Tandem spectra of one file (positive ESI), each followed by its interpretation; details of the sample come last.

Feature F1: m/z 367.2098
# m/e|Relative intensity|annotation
367.210|999|precursor
350.202|26|
349.199|102|C18H30NaO5+
331.190|13|
309.166|17|C15H26NaO5+
251.125|15|C12H20NaO4+
249.148|11|
183.102|13|C10H15O3+
165.091|14|C10H13O2+
153.091|13|C9H13O2+
149.096|12|C10H13O+
135.080|13|C9H11O+
127.075|11|C7H11O2+
125.096|17|C8H13O+
123.080|15|C8H11O+
113.096|10|C7H13O+
109.065|20|C7H9O+
107.085|12|C8H11+
99.044|29|C5H7O2+
95.049|17|C6H7O+
93.070|12|C7H9+
59.050|15|C3H7O+
-> Best ion formula, uncertain: C18H32NaO6+. Eluted at 143 s.

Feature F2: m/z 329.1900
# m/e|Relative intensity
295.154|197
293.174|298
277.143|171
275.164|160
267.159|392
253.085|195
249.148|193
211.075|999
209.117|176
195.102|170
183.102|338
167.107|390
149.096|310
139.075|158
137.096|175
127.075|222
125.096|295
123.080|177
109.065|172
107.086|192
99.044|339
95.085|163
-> Fragments with one fitting formula: 107.086 C8H11+, 95.085 C7H11+. Eluted at 143 s.

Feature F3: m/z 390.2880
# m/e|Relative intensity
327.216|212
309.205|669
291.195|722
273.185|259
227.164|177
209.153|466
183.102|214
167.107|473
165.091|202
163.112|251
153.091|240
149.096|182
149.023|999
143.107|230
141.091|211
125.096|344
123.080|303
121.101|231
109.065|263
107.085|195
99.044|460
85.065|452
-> Fragments with one fitting formula: 107.085 C8H11+. Eluted at 143 s.

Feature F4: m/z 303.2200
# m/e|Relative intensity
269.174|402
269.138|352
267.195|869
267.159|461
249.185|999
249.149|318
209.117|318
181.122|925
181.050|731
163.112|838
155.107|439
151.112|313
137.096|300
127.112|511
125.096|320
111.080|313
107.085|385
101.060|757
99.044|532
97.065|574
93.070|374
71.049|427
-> Fragments with one fitting formula: 93.070 C7H9+. Eluted at 145 s.

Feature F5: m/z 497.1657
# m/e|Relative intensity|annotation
313.091|24|
295.081|67|C14H15O7+
275.091|31|
185.081|153|C9H13O4+
169.050|146|C8H9O4+
153.055|59|C8H9O3+
152.042|78|
151.039|999|C8H7O3+
125.060|46|C7H9O2+
109.028|24|
85.029|26|
81.034|35|
-> [M+H]+ of C23H28O12; a weak lead is COc1cc(C(=O)OCC2OC(Oc3cc(OC)c(OC)c(OC)c3)C(O)C(O)C2O)ccc1O or something close to it. Eluted at 145 s.
Chance of each structure for C23H28O12 [M+H]+: COc1cc(C(=O)OCC2OC(Oc3cc(OC)c(OC)c(OC)c3)C(O)C(O)C2O)ccc1O, p=0.53; something else, p=0.47

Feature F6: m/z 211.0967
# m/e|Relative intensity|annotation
150.063|113|
149.060|999|C9H9O2+
106.037|54|
105.033|684|C7H5O+
95.049|20|
-> [M+H]+ of C11H14O4; a weak lead is 2-(2-Hydroxyethoxy)ethyl benzoate, O=C(OCCOCCO)c1ccccc1 or something close to it. Eluted at 145 s.
Chance of each structure for C11H14O4 [M+H]+: 2-(2-Hydroxyethoxy)ethyl benzoate, O=C(OCCOCCO)c1ccccc1, p=0.44; something else, p=0.56

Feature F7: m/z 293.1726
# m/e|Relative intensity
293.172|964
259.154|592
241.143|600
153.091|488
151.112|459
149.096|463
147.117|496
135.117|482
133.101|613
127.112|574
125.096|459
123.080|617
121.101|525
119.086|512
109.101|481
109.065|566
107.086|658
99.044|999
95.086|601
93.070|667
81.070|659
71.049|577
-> Fragments with one fitting formula: 135.117 C10H15+, 109.101 C8H13+, 107.086 C8H11+, 95.086 C7H11+, 93.070 C7H9+, 81.070 C6H9+. Formula candidates: C17H25O4+ (95% of fragment height). Eluted at 145 s.

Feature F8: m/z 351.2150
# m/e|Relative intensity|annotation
351.215|999|precursor
334.207|14|
333.204|67|C18H30NaO4+
333.167|17|
315.195|6|
293.171|8|C15H26NaO4+
251.125|11|C12H20NaO4+
235.095|10|C11H16NaO4+
230.070|9|
207.136|14|C11H20NaO2+
167.068|13|C7H12NaO3+
149.096|7|C10H13O+
149.060|7|C9H9O2+
135.080|8|C9H11O+
127.075|7|C7H11O2+
125.096|11|C8H13O+
123.080|7|C8H11O+
109.065|10|C7H9O+
107.086|8|C8H11+
105.034|21|C7H5O+
99.044|15|C5H7O2+
93.070|8|C7H9+
-> Best ion formula, uncertain: C18H32NaO5+. Eluted at 146 s.

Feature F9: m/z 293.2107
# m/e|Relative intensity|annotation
259.154|892|
241.143|999|
203.128|687|
153.091|237|C9H13O2+
151.112|245|C10H15O+
149.096|262|C10H13O+
147.117|247|C11H15+
140.107|390|
139.112|599|C9H15O+
133.101|242|C10H13+
127.112|223|C8H15O+
125.096|236|C8H13O+
123.080|341|C8H11O+
121.101|469|
119.086|283|C9H11+
109.065|241|C7H9O+
107.086|323|C8H11+
99.044|442|C5H7O2+
95.086|306|C7H11+
93.070|320|C7H9+
81.070|400|C6H9+
71.049|238|C4H7O+
-> Composition C18H29O3+; not identified further. Eluted at 146 s.

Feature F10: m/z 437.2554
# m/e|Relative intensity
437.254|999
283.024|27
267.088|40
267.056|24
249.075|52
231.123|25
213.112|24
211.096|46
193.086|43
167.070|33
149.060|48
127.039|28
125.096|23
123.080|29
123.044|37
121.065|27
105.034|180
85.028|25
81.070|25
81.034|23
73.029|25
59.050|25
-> Fragments with one fitting formula: 85.028 C4H5O2+, 81.070 C6H9+, 73.029 C3H5O2+, 59.050 C3H7O+. Formula candidates: C24H37O7+ (92% of fragment height); C25H33N4O3+ (92% of fragment height). Eluted at 147 s.

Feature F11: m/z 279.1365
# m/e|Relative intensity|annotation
279.137|399|precursor
243.158|449|
238.095|96|
237.091|466|C16H13O2+
226.095|168|
225.091|999|C15H13O2+
212.079|115|
211.075|640|C14H11O2+
199.075|176|C13H11O2+
187.133|426|
135.080|129|C9H11O+
133.101|203|C10H13+
132.057|185|C9H8O+•
131.049|292|C9H7O+
123.117|379|
121.101|91|
107.086|91|C8H11+
107.049|215|C7H7O+
105.070|93|C8H9+
95.086|122|C7H11+
93.070|139|C7H9+
81.070|246|C6H9+
-> Best ion formula, uncertain: C19H19O2+. A better scan would help confirm this. Eluted at 147 s.

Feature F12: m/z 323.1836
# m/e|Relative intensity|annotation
323.183|999|precursor
306.206|108|
305.174|87|C18H25O4+
301.095|117|
283.085|75|
265.141|81|
230.070|134|
207.099|251|
153.091|59|C9H13O2+
135.080|84|C9H11O+
125.096|88|C8H13O+
123.080|81|C8H11O+
115.075|65|C6H11O2+
111.081|104|C7H11O+
109.065|94|C7H9O+
107.086|61|C8H11+
105.034|134|C7H5O+
99.044|97|C5H7O2+
95.086|74|C7H11+
95.049|61|C6H7O+
93.070|57|C7H9+
59.050|63|C3H7O+
-> Composition C18H27O5+; not identified further. A better scan would help confirm this. Eluted at 147 s.

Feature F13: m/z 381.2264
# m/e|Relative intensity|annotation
381.225|999|precursor
363.178|33|
323.183|27|
307.151|75|
149.060|23|C9H9O2+
135.080|22|C9H11O+
125.096|32|C8H13O+
125.060|21|C7H9O2+
123.080|26|C8H11O+
123.042|26|
111.080|23|C7H11O+
109.065|29|C7H9O+
107.086|33|C8H11+
105.034|28|C7H5O+
99.044|38|C5H7O2+
97.065|21|C6H9O+
95.086|39|C7H11+
95.049|23|C6H7O+
93.070|22|C7H9+
85.065|22|C5H9O+
81.070|24|C6H9+
71.049|21|C4H7O+
-> Best ion formula, uncertain: C21H33O6+. A better scan would help confirm this. Eluted at 148 s.

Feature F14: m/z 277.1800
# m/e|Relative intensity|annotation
277.179|205|precursor
243.159|999|
241.142|192|
203.128|155|
187.133|750|C10H19O3+
165.091|167|C10H13O2+
149.096|155|C10H13O+
139.112|171|C9H15O+
137.096|265|C9H13O+
133.101|367|C10H13+
125.060|641|C7H9O2+
123.117|705|C9H15+
123.080|180|C8H11O+
121.101|177|
109.101|523|C8H13+
107.085|171|C8H11+
99.044|258|C5H7O2+
95.086|195|C7H11+
93.070|231|C7H9+
81.070|315|C6H9+
71.049|170|C4H7O+
67.055|155|C5H7+
-> Composition C17H25O3+; not identified further. Eluted at 148 s.

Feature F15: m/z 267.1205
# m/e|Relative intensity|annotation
267.120|999|precursor
249.148|274|
245.047|102|
231.138|319|
209.118|189|C12H17O3+
191.107|236|C12H15O2+
189.127|150|
173.096|157|C12H13O+
171.117|192|
145.101|135|C11H13+
135.080|115|C9H11O+
131.085|113|C10H11+
123.080|135|C8H11O+
121.101|130|
109.065|107|C7H9O+
107.086|112|C8H11+
105.034|682|C7H5O+
99.044|247|C5H7O2+
95.086|103|C7H11+
95.049|115|C6H7O+
93.070|111|C7H9+
85.028|108|C4H5O2+
-> Best ion formula, uncertain: C12H20NaO5+. Eluted at 149 s.

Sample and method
Source: Homo sapiens
Acquired on: Q Exactive
Time: day 7
Extract: ethanol-water (9:1)
Material: arm skin swab
Method: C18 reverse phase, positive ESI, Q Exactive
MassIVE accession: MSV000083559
